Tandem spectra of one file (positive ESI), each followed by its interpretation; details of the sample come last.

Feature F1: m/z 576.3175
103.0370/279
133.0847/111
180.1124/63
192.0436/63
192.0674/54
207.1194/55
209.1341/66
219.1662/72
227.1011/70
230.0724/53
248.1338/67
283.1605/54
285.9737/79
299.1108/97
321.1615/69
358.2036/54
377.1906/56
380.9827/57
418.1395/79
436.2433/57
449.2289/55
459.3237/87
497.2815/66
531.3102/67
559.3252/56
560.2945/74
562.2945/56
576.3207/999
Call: Small ions: 103.0370 C4H7O3+. Formula: undetermined. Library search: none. tR 184 s.

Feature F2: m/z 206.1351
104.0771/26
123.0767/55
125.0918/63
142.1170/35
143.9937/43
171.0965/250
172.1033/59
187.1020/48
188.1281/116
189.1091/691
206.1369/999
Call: Mass differences fit NH3 to 189.1091, H2O + NH3 to 171.0965. Formula: undetermined. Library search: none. tR 188 s.

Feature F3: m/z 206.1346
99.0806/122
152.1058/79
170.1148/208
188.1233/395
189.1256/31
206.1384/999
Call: Mass differences fit H2O to 188.1233, 2 H2O to 170.1148. Formula: undetermined. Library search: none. tR 190 s.

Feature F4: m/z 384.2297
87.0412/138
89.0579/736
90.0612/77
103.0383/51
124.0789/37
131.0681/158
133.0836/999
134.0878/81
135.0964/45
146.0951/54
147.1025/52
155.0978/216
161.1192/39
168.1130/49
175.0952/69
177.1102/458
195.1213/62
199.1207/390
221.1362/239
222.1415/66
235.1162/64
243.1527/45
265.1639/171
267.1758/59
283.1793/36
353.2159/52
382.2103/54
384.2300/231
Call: Small ions: 103.0383 C4H7O3+, 89.0579 C4H9O2+. Possible markers: 89.0579 (polyethylene glycol unit). Formula: undetermined. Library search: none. tR 192 s.

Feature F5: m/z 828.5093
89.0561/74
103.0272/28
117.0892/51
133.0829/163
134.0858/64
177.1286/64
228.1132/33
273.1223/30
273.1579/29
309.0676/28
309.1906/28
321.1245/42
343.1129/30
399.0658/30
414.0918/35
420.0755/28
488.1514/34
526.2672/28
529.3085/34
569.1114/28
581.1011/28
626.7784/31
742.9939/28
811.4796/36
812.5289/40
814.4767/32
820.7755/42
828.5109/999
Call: Best ion formula, uncertain: C36H78NO19+. This scan alone may not settle the call. tR 195 s.

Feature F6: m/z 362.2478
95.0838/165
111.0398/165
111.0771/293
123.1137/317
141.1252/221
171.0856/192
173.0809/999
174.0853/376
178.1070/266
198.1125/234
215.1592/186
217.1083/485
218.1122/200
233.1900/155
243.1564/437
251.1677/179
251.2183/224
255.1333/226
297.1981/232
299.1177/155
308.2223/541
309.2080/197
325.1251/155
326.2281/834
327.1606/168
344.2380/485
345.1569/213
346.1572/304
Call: Mass differences fit H2O to 344.2380, 2 H2O to 326.2281. Formula: undetermined. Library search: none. tR 198 s.

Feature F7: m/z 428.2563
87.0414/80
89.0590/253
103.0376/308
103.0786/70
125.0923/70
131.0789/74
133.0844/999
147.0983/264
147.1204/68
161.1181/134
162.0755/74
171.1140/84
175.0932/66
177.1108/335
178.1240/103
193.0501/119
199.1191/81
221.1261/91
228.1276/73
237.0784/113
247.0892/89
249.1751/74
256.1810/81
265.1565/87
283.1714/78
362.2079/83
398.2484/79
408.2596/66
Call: Small ions: 103.0376 C4H7O3+, 89.0590 C4H9O2+. Possible markers: 89.0590 (polyethylene glycol unit). Formula: undetermined. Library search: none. tR 199 s.

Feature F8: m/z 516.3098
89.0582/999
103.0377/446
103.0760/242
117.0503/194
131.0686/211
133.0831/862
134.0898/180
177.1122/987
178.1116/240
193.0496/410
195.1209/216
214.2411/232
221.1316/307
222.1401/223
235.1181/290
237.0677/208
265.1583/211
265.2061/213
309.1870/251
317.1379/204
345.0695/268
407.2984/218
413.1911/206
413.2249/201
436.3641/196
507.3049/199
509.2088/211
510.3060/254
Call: Small ions: 103.0377 C4H7O3+, 89.0582 C4H9O2+. Possible markers: 89.0582 (polyethylene glycol unit). Formula: undetermined. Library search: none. tR 209 s.

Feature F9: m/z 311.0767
92.0452/17
108.0424/19
116.0742/22
127.0473/19
127.1498/15
131.0948/15
155.0646/21 C7H11N2S+
156.0101/76 C6H6NO2S+ from *S(=O)(=O)c1ccc(N)cc1
156.0751/186 C6H10N3O2+ from *Nc1cc(OC)nc(OC)n1
157.0098/12
157.0766/16
173.0547/19 C6H9N2O4+
179.1024/17
218.0172/27
219.1487/16
228.1092/21
230.0685/19
245.1011/33 C12H13N4O2+ (loss of H2O2S)
263.1501/15
275.1291/14
290.8904/16
293.1389/17
293.2232/15
295.2142/45
309.2079/16
309.2624/13
309.2774/13
311.0798/999 C12H15N4O4S+ (precursor)
Call: [M+H]+ of C12H14N4O4S, probably Sulfadimethoxine, COc1cc(NS(=O)(=O)c2ccc(N)cc2)nc(OC)n1. Likely class: Benzene and substituted derivatives. This scan alone may not settle the call. tR 210 s.
Candidates for C12H14N4O4S [M+H]+, with the chance of each: Sulfadimethoxine, COc1cc(NS(=O)(=O)c2ccc(N)cc2)nc(OC)n1, p=0.83; sulphamoprine, COc1cc(OC)nc(NS(=O)(=O)c2ccc(N)cc2)n1, p=0.03; other, p=0.14

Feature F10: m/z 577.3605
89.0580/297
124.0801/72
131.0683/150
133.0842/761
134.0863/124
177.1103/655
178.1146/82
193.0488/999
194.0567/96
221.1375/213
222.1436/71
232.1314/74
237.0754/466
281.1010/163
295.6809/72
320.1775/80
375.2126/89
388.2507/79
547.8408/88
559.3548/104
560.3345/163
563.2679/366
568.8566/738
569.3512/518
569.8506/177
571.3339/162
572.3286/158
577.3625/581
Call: Mass differences fit NH3 to 560.3345. Small ions: 89.0580 C4H9O2+. Possible markers: 89.0580 (polyethylene glycol unit). Formula: undetermined. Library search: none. tR 212 s.

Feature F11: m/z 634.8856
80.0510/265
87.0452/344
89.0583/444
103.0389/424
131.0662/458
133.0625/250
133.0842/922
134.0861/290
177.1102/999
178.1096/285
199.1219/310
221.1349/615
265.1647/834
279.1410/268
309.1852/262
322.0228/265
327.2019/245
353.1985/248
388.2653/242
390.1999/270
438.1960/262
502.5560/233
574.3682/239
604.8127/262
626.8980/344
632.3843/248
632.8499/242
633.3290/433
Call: Small ions: 89.0583 C4H9O2+, 87.0452 C4H7O2+, 80.0510 C5H6N+. Possible markers: 89.0583 (polyethylene glycol unit). Formula: undetermined. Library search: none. tR 219 s.

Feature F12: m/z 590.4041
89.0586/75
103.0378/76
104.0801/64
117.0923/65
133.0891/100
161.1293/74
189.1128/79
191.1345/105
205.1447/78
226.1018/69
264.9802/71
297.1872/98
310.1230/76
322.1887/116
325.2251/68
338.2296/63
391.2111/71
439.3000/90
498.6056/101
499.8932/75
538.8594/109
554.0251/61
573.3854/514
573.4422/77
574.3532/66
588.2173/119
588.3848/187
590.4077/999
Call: Small ions: 104.0801 C3H10N3O+, 103.0378 C4H7O3+, 89.0586 C4H9O2+. Formula: undetermined. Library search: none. tR 224 s.

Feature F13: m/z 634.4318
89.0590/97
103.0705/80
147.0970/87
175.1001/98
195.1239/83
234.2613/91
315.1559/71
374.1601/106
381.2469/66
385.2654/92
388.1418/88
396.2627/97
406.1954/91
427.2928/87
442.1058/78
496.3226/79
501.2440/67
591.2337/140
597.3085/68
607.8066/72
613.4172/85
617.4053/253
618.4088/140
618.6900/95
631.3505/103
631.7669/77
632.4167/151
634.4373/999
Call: Mass differences fit NH3 to 617.4053. Small ions: 89.0590 C4H9O2+. Possible markers: 89.0590 (polyethylene glycol unit). Formula: undetermined. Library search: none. tR 227 s.

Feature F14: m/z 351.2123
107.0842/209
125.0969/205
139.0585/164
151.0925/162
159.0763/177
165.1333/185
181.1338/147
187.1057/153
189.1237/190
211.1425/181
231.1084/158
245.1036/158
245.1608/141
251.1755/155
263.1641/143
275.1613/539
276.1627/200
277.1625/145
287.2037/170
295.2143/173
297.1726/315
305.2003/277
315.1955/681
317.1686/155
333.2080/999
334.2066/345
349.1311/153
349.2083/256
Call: Best ion formula, uncertain: C20H31O5+. This scan alone may not settle the call. Much of the strong signal is not assigned to this ion. tR 227 s.

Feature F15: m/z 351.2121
103.0772/102
106.0681/88
147.1207/153
161.1332/111 C12H17+
167.0871/93 C13H11+
178.0585/99
181.0065/92
185.1313/194 C14H17+
191.1137/104
205.1161/106
207.1124/98
209.1151/122 C12H17O3+
229.1558/159 C16H21O+
233.1138/118
239.1685/109
242.1603/100
262.1846/89
269.1862/140
287.1981/299 C19H27O2+ (loss of CH2O2 + H2O)
288.2138/137
309.1252/114
315.1857/89
331.1840/113
333.2036/999 C20H29O4+ (loss of H2O)
334.2164/114
349.2157/90
349.6853/110
351.2121/802 C20H31O5+ (precursor)
Call: Ion formula C20H31O5+; adduct and structure open. This scan alone may not settle the call. tR 229 s.

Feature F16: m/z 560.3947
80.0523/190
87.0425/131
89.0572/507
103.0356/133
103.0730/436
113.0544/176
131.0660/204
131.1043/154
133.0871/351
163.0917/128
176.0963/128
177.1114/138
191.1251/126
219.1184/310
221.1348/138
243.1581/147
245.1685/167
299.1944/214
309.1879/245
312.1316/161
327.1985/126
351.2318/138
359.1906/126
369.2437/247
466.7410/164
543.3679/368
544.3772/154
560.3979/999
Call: Mass differences fit NH3 to 543.3679. Small ions: 87.0425 C4H7O2+. Formula: undetermined. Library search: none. tR 233 s.

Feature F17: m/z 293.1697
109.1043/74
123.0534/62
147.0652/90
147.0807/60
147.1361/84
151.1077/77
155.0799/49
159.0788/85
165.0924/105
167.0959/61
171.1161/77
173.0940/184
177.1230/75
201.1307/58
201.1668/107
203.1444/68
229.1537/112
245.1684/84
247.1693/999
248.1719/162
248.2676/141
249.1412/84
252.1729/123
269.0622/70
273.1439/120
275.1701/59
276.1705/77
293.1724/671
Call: Mass differences fit CH2O2 + H2O to 229.1537. Small ions: 147.1361 C8H19O2+. Formula: undetermined. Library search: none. tR 235 s.

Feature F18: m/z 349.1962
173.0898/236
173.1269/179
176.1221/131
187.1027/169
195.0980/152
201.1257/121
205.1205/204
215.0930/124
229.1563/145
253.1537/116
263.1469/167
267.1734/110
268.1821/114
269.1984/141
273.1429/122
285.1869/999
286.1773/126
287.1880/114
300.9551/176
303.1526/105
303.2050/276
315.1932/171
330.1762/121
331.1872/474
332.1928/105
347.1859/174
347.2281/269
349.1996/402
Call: Best ion formula, uncertain: C20H29O5+. This scan alone may not settle the call. tR 236 s.

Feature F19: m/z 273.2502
161.1272/68 C7H17N2O2+
181.0857/107
192.0513/103
210.9101/150
212.1995/846 C13H26NO+ (loss of C2H7NO)
213.2035/76
216.1552/26
254.0970/75
271.1224/72
273.2528/999 C15H33N2O2+ (precursor)
Call: Best ion formula, uncertain: C15H33N2O2+. This scan alone may not settle the call. tR 246 s.

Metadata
Organism: Homo sapiens
Instrument: maXis
Preparation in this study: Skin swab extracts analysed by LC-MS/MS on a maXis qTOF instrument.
Run details: material: skin swab extract
Dataset: skin swabs
Keywords: skin swabs, lesions
